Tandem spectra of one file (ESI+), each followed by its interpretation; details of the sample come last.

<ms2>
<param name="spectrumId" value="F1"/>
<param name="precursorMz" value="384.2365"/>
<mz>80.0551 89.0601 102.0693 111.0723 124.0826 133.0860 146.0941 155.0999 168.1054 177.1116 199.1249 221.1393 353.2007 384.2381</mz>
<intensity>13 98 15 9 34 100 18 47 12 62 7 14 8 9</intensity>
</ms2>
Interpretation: C20H34NO6+; most likely C20H33NO6 as [M+H]+. No structure assigned. This scan alone may not settle the call. Retention time: 3.2 min.
Fragment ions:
- 89.0601 C4H9O2+
- 133.0860 C6H13O3+
- 177.1116 C8H17O4+
- 221.1393 C13H19NO2+•
- 384.2381 C20H34NO6+ precursor

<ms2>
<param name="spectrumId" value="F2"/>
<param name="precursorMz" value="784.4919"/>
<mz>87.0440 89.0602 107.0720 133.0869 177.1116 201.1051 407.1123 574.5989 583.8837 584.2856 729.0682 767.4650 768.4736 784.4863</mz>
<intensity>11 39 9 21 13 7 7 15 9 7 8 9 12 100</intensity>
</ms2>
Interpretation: Tentative composition C34H74NO18+. Retention time: 3.2 min.

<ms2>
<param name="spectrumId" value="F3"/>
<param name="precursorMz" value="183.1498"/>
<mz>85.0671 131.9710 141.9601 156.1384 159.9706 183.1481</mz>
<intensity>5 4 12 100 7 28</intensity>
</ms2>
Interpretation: C10H19N2O+; most likely C10H18N2O as [M+H]+. No structure assigned. This scan alone may not settle the call. Retention time: 3.2 min.
Fragment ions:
- 156.1384 C9H18NO+ loss of HCN
- 183.1481 C10H19N2O+ precursor

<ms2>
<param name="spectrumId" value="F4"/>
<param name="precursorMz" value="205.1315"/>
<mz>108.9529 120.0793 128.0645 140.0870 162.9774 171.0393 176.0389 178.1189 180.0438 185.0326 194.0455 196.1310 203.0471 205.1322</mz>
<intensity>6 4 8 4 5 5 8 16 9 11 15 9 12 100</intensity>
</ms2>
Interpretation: The ion is C10H18N2NaO+. This scan alone may not settle the call. Retention time: 3.2 min.

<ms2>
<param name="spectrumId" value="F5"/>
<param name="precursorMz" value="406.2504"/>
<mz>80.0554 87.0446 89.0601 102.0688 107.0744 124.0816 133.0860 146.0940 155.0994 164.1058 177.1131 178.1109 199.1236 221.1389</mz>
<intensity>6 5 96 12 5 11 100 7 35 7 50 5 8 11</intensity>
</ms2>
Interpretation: By mass alone: 133.0860 C6H13O3+, 89.0601 C4H9O2+. Possible markers: 133.0860 (polyethylene glycol unit), 89.0601 (polyethylene glycol unit). Retention time: 3.2 min.

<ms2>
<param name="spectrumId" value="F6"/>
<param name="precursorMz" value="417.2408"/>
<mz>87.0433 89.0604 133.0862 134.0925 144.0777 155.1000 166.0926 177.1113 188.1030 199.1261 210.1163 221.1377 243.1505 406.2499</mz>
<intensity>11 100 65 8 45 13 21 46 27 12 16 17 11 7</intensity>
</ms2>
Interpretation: By mass alone: 133.0862 C6H13O3+, 89.0604 C4H9O2+, 87.0433 C4H7O2+. Possible markers: 133.0862 (polyethylene glycol unit), 89.0604 (polyethylene glycol unit). Retention time: 3.3 min.

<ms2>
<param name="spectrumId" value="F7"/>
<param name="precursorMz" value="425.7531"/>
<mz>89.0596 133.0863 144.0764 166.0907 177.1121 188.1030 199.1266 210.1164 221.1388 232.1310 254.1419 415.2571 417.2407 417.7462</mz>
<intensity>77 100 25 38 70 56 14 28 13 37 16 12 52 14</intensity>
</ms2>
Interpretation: By mass alone: 133.0863 C6H13O3+, 89.0596 C4H9O2+. Possible markers: 133.0863 (polyethylene glycol unit), 89.0596 (polyethylene glycol unit). Retention time: 3.3 min.

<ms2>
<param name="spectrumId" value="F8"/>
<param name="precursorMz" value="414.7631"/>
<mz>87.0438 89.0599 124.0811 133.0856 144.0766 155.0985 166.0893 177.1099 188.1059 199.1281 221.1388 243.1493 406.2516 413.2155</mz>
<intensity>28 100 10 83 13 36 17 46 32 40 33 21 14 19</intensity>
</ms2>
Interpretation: By mass alone: 89.0599 C4H9O2+, 87.0438 C4H7O2+. Possible markers: 89.0599 (polyethylene glycol unit). Retention time: 3.3 min.

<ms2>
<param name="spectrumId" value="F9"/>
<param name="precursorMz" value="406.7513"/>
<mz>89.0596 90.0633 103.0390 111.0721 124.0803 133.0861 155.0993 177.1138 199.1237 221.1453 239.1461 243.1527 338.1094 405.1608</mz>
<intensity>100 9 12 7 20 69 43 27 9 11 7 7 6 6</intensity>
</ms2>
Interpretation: By mass alone: 133.0861 C6H13O3+, 103.0390 C4H7O3+, 89.0596 C4H9O2+. Possible markers: 133.0861 (polyethylene glycol unit), 89.0596 (polyethylene glycol unit). Retention time: 3.3 min.

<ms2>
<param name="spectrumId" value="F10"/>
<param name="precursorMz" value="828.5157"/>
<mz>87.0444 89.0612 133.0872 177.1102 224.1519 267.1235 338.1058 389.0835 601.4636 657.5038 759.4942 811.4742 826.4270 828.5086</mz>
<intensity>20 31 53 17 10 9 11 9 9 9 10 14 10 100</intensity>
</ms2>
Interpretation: Tentative composition C36H78NO19+. Retention time: 3.3 min.

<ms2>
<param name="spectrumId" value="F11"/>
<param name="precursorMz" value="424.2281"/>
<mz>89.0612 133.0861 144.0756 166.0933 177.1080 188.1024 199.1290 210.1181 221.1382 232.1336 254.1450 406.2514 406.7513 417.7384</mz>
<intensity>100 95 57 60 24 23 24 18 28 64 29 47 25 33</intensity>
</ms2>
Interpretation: By mass alone: 144.0756 C5H10N3O2+, 133.0861 C6H13O3+. Possible markers: 133.0861 (polyethylene glycol unit). Retention time: 3.3 min.

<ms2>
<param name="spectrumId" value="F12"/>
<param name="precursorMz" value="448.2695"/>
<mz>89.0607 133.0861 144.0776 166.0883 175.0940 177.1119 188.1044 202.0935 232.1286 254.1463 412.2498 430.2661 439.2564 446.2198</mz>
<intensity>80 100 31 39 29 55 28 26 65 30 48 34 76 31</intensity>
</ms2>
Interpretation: Tentative composition C25H38NO6+. Retention time: 3.3 min.

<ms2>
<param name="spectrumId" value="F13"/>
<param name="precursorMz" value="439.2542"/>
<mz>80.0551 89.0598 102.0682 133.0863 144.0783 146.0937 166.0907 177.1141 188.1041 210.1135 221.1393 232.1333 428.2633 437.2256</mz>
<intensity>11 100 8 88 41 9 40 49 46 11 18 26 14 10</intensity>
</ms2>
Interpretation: By mass alone: 133.0863 C6H13O3+, 89.0598 C4H9O2+. Possible markers: 133.0863 (polyethylene glycol unit), 89.0598 (polyethylene glycol unit). Retention time: 3.3 min.

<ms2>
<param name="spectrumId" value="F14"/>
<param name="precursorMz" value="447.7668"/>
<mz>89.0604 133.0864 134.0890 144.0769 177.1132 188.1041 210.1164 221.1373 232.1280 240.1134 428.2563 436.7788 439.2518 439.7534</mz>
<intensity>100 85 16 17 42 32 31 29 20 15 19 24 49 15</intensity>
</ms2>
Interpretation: By mass alone: 133.0864 C6H13O3+, 89.0604 C4H9O2+. Possible markers: 133.0864 (polyethylene glycol unit), 89.0604 (polyethylene glycol unit). Retention time: 3.3 min.

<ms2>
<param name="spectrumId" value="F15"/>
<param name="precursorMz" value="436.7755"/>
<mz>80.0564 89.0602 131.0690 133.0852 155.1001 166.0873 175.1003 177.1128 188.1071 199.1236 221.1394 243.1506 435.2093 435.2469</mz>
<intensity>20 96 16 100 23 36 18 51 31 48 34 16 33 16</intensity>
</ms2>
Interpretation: By mass alone: 89.0602 C4H9O2+. Possible markers: 89.0602 (polyethylene glycol unit). Retention time: 3.3 min.

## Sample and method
Sample origin: Homo sapiens
Mass spectrometer: maXis
Study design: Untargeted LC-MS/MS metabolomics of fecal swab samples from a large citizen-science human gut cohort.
Material: feces
Clinical group: healthy
Extract: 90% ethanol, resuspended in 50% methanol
Dataset: AmericanGut3K dataset
Repository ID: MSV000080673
